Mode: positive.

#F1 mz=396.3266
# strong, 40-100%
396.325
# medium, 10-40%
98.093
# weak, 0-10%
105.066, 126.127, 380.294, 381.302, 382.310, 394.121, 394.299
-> Peaks explained: 382.310 C26H40NO+, 380.294 C26H38NO+, 126.127 C8H16N+. Ion C27H42NO+, likely [M+H]+ of C27H41NO; structure open. RT 775 s.

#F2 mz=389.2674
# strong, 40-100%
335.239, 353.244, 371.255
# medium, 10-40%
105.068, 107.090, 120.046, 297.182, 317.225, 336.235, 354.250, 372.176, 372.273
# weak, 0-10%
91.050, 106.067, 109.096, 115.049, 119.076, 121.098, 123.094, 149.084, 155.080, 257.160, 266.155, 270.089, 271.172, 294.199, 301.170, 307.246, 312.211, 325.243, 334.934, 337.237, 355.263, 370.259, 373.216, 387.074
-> Precursor loses H2O to 371.255, 2 H2O to 353.244. Peaks explained: 371.255 C24H35O3+, 353.244 C24H33O2+, 335.239 C24H31O+, 317.225 C24H29+. Ion C24H37O4+, likely [M+H]+ of C24H36O4; structure open. Class: Steroids and steroid derivatives. RT 759 s.
Chance of each structure: 3,12-Diketocholanic acid, CC(CCC(=O)O)C1CCC2C3CCC4CC(=O)CCC4(C)C3CC(=O)C12C as [M+H]+ 0.10; 3alpha-Hydroxy-15-oxo-5beta-chol-8-en-24-oic Acid, CC(CCC(=O)O)C1CC(=O)C2C3=C(CCC21C)C1(C)CCC(O)CC1CC3 as [M+H]+ 0.08; 3beta-Hydroxy-11-oxo-5beta-chol-8-en-24-oic Acid, CC(CCC(=O)O)C1CCC2C3=C(C(=O)CC21C)C1(C)CCC(O)CC1CC3 as [M+H]+ 0.07; 7-Ketodeoxycholic acid, CC(CCC(=O)O)C1CCC2C3C(=O)CC4CC(O)CCC4(C)C3CC(O)C12C as [M+H-H2O]+ 0.06; 7alpha-hydroxy-3-oxochol-4-en-24-oate, CC(CCC(=O)O)C1CCC2C3C(O)CC4=CC(=O)CCC4(C)C3CCC12C as [M+H]+ 0.04; not listed 0.65

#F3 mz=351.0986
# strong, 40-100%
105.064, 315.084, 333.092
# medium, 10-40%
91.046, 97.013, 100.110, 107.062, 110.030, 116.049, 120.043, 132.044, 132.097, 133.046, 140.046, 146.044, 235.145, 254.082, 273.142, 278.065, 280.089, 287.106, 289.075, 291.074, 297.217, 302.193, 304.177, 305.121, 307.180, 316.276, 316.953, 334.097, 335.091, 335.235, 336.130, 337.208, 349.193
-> Precursor loses C2H4O2 to 291.074. The ion is C19H15N2O5+. This ion alone may not settle the call. RT 773 s.

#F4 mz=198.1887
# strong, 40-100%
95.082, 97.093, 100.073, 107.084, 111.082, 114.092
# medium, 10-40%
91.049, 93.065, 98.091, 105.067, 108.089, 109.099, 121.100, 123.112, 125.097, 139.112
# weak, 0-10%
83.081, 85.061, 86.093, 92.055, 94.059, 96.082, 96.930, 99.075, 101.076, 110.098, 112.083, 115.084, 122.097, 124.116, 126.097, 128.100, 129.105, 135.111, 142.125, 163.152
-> No formula scored well. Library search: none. RT 712 s.

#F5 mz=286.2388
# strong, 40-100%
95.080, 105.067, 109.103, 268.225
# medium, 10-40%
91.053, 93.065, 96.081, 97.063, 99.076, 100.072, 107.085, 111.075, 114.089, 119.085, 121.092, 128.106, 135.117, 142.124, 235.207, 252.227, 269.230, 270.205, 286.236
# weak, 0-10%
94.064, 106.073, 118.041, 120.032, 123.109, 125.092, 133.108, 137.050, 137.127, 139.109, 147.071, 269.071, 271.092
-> Precursor loses H2O to 268.225. Low-mass fragments fit 142.124 C8H16NO+. No formula scored well. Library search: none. RT 722 s.

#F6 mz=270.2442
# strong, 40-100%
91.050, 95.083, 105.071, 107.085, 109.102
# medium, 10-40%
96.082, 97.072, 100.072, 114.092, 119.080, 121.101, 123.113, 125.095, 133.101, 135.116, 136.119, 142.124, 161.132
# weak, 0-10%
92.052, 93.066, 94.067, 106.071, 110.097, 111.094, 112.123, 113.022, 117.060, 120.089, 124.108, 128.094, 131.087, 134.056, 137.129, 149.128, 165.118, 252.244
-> Fragments: 121.101 C9H13+, 109.102 C8H13+, 107.085 C8H11+, 105.071 C8H9+. Best ion formula, uncertain: C16H32NO2+. RT 729 s.

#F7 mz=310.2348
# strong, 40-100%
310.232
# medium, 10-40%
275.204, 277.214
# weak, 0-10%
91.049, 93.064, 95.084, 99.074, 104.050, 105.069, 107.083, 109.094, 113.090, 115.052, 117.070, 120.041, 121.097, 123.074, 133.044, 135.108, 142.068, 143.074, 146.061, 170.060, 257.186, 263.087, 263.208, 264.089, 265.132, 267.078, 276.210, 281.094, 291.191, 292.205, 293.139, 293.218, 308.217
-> Best ion formula, uncertain: C16H33NNaO3+. This ion alone may not settle the call. RT 730 s.

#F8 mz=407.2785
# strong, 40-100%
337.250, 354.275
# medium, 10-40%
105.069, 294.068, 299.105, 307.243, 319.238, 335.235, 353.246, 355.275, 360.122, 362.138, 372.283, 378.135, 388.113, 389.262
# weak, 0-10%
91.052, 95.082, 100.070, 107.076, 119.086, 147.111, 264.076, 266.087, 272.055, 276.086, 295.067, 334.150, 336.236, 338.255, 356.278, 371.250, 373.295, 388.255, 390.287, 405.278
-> Precursor loses H2O to 389.262, 3 H2O to 353.246. Peaks explained: 353.246 C24H33O2+, 335.235 C24H31O+, 105.069 C8H9+. Best ion formula, uncertain: C24H39O5+. RT 757 s.

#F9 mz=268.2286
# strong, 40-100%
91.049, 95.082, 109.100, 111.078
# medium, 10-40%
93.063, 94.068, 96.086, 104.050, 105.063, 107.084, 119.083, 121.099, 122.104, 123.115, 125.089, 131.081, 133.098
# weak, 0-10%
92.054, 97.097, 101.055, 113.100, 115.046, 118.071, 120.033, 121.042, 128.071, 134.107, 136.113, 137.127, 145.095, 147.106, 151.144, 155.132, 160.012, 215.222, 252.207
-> Fragments: 123.115 C9H15+, 111.078 C7H11O+, 109.100 C8H13+, 107.084 C8H11+. Best ion formula, uncertain: C16H30NO2+. Some main peaks are unassigned, so the spectrum may be mixed. RT 762 s.

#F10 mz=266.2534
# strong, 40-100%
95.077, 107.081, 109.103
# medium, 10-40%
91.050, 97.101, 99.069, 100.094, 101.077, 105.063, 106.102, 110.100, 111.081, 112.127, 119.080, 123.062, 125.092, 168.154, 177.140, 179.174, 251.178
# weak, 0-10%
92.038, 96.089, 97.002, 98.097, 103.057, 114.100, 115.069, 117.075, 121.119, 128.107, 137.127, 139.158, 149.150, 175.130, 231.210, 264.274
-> No formula scored well. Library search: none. RT 788 s.

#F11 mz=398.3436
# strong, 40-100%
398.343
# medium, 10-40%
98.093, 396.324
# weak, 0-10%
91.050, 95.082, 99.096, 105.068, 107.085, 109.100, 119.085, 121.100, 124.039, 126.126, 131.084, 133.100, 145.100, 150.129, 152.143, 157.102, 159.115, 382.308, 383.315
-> Fragment formulas: 382.308 C26H40NO+, 126.126 C8H16N+, 105.068 C8H9+. The ion is C27H44NO+. RT 777 s.

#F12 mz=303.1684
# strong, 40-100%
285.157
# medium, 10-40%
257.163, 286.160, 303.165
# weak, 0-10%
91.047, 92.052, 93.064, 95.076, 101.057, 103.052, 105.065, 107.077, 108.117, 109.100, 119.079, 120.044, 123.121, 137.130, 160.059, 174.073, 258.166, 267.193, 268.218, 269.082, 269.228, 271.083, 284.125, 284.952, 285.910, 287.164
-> Precursor loses H2O to 285.157, CH2O2 to 257.163. No formula scored well. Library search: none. RT 763 s.

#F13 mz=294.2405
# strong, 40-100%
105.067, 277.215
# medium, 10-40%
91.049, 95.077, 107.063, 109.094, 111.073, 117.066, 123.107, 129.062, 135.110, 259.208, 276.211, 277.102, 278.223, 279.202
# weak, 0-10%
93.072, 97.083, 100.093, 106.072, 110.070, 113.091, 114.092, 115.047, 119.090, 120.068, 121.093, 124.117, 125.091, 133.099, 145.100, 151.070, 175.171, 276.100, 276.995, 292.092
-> Peaks explained: 277.215 C18H29O2+, 145.100 C11H13+, 114.092 C6H12NO+. Best ion formula, uncertain: C18H32NO2+. RT 735 s.

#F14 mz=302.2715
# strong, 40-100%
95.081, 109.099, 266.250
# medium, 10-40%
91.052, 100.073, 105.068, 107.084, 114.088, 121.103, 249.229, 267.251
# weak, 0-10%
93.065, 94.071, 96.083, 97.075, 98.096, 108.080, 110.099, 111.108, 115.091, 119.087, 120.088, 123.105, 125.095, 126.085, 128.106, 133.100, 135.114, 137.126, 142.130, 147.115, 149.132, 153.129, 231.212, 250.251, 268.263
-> Precursor loses 2 H2O to 266.250. Assigned ions: 128.106 C7H14NO+, 125.095 C8H13O+, 119.087 C9H11+, 109.099 C8H13+, 107.084 C8H11+, 105.068 C8H9+. Best ion formula, uncertain: C17H36NO3+. RT 789 s.

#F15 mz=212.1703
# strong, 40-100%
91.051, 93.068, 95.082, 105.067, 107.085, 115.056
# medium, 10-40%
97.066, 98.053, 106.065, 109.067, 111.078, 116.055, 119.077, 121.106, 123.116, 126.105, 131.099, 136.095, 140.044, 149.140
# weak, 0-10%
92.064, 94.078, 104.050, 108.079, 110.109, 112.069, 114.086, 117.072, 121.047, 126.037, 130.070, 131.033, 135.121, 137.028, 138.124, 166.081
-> Precursor loses C3H9NO2 to 121.106. Low-mass fragments fit 149.140 C5H17N4O+. No formula scored well. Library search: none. RT 736 s.

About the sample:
Organism: Bacteria (unidentified marine isolate)
MS platform: micrOTOF-Q II
Medium: A1 liquid medium
Insecticidal activity class: B
Extract: ethyl acetate
Method: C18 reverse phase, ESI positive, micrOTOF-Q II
Material: bacterial culture extract
Title: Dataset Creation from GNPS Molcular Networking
